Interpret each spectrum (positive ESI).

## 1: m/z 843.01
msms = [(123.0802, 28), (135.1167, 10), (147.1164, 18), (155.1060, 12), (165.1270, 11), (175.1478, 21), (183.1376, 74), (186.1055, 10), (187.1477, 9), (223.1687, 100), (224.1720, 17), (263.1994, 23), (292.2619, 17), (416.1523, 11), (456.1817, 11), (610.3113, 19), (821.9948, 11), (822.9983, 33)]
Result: Unassigned. tR 13.6 min.

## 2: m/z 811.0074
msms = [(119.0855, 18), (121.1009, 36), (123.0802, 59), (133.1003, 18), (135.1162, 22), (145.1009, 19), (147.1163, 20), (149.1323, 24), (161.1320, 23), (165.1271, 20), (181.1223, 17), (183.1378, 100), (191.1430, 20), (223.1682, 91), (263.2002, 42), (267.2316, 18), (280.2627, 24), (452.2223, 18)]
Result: Low-mass fragments fit 119.0855 C9H11+. tR 13.6 min.

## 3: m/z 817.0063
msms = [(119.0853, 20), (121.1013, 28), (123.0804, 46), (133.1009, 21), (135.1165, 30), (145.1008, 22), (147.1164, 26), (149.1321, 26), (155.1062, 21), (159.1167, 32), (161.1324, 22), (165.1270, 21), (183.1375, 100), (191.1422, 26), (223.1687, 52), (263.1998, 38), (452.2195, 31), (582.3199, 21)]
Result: Low-mass fragments fit 119.0853 C9H11+. tR 13.6 min.

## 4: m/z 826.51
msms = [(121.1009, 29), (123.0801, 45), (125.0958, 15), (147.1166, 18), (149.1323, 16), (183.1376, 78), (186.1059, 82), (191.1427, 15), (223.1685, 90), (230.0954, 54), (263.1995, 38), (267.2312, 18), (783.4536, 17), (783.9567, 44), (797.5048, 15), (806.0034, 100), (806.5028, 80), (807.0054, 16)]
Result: Unassigned. tR 13.7 min.

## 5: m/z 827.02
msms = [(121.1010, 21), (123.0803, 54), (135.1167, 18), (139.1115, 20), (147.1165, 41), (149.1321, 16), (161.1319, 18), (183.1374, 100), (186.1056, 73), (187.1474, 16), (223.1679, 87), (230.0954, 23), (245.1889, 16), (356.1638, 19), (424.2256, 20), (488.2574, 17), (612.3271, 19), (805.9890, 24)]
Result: Not annotated. tR 13.7 min.

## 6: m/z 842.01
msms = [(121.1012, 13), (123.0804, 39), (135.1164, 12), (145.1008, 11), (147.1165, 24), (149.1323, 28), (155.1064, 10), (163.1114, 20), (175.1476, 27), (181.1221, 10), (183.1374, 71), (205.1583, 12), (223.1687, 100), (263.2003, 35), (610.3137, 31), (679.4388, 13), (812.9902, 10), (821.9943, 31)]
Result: No confident match or formula. tR 13.8 min.

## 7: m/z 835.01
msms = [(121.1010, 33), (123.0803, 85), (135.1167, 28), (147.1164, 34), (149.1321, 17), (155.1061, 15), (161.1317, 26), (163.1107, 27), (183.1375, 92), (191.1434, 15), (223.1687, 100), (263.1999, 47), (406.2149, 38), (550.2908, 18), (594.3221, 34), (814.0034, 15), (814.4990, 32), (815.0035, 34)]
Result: Not annotated. tR 13.8 min.

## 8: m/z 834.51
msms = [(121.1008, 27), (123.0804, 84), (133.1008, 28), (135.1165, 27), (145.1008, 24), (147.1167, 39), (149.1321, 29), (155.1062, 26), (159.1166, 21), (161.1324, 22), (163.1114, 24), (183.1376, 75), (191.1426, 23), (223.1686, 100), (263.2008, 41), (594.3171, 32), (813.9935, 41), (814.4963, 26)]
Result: No annotation. tR 13.8 min.

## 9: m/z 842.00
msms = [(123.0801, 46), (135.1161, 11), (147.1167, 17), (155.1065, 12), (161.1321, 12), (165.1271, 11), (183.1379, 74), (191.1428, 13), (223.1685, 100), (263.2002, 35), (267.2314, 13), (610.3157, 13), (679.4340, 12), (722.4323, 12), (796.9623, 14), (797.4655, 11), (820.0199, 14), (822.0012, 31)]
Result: Not annotated. tR 13.8 min.

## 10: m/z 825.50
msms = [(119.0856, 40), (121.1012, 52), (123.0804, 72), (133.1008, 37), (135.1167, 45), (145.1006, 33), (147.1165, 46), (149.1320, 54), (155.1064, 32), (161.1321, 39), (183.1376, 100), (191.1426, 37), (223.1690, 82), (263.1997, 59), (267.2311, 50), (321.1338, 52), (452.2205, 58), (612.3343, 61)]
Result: Low-mass fragments fit 119.0856 C9H11+. tR 13.8 min.

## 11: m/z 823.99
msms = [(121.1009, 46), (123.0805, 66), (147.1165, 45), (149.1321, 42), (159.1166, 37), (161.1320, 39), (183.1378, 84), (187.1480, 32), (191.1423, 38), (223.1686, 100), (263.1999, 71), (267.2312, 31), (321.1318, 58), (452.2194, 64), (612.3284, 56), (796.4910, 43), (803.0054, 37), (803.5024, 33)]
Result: No annotation. tR 13.9 min.

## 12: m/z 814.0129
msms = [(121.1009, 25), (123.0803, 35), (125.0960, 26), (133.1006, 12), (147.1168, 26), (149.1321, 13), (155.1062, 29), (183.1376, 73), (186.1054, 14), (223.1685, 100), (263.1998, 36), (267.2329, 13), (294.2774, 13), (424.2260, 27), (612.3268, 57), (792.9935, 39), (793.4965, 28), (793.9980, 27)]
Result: Not annotated. tR 13.9 min.

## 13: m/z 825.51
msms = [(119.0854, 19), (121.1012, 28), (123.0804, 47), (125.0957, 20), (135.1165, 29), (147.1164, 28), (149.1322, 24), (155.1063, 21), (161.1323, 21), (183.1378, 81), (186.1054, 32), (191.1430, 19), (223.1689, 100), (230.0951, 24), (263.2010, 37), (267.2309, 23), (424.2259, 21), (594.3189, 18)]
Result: Low-mass fragments fit 119.0854 C9H11+. tR 14.0 min.

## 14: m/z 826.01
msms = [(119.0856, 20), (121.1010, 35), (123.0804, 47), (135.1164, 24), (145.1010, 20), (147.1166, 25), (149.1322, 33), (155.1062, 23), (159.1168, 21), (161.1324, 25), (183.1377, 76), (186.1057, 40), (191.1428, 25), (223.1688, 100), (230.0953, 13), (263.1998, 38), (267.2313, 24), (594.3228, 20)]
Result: Low-mass fragments fit 159.1168 C12H15+, 119.0856 C9H11+. tR 14.0 min.

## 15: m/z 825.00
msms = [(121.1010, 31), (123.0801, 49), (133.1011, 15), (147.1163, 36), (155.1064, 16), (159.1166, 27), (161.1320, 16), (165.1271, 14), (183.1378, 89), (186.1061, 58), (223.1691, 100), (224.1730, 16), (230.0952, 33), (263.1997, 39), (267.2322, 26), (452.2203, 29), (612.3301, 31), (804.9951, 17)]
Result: Not annotated. tR 14.0 min.

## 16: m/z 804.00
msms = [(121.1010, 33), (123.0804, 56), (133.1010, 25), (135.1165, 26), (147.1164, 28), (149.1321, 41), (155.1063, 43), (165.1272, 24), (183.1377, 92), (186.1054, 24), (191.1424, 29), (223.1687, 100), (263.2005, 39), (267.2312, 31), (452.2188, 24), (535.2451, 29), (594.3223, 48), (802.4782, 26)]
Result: Unassigned. tR 14.2 min.

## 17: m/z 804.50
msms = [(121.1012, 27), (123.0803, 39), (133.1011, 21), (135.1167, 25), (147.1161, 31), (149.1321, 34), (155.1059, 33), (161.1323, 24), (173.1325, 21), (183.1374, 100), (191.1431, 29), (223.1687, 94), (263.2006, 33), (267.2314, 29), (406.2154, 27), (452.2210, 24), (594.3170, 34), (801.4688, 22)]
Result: Low-mass fragments fit 173.1325 C13H17+. tR 14.2 min.

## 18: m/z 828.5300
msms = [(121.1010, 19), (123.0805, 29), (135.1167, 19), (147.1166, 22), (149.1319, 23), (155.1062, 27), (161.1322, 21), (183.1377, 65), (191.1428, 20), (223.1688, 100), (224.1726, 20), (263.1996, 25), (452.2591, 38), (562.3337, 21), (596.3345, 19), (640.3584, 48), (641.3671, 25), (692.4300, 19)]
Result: Not annotated. tR 14.2 min.

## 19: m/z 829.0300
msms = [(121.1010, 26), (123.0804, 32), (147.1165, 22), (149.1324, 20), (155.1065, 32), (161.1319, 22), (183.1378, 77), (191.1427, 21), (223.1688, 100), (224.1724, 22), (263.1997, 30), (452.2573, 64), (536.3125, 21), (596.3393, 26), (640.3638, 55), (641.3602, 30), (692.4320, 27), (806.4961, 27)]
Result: No annotation. tR 14.2 min.

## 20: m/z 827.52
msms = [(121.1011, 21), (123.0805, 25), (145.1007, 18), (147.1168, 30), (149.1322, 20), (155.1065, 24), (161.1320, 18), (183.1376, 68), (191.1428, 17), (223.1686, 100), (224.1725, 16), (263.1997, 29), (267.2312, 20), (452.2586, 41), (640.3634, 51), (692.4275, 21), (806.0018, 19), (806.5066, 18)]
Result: Unknown. tR 14.2 min.

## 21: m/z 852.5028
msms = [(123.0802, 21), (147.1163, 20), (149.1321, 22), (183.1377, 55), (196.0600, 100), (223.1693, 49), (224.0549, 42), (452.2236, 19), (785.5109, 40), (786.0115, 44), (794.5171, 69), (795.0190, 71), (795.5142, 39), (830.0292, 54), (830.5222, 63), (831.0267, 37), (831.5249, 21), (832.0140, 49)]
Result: Unknown. tR 14.3 min.

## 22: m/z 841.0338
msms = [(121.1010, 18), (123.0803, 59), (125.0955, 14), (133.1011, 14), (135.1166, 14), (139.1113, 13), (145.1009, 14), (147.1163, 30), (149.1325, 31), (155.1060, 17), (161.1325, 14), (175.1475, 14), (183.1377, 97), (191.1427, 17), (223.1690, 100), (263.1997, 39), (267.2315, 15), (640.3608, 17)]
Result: Unassigned. tR 14.3 min.

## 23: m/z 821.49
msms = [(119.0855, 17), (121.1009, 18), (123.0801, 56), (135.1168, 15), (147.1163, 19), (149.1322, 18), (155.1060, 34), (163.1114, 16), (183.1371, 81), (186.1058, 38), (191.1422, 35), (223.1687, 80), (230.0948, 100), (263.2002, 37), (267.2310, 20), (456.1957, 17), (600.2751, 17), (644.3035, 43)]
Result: Low-mass fragments fit 119.0855 C9H11+. tR 14.3 min.

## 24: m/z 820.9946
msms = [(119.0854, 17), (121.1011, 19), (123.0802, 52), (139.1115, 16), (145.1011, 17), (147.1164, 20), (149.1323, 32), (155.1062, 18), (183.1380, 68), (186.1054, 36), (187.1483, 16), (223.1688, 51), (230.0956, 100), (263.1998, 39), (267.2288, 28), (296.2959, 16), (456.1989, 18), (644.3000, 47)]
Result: Low-mass fragments fit 119.0854 C9H11+. tR 14.4 min.

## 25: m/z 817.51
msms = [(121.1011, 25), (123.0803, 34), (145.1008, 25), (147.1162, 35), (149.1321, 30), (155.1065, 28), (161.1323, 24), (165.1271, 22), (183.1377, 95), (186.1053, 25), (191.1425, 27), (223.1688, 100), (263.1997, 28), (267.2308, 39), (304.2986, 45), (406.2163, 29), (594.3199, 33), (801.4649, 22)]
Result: Unassigned. tR 14.5 min.

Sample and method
Species: Theonella swinhoei
MS platform: Q Exactive
Preparation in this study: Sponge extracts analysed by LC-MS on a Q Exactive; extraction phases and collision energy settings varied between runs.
Title: Theonella swinhoei (white chemotype)
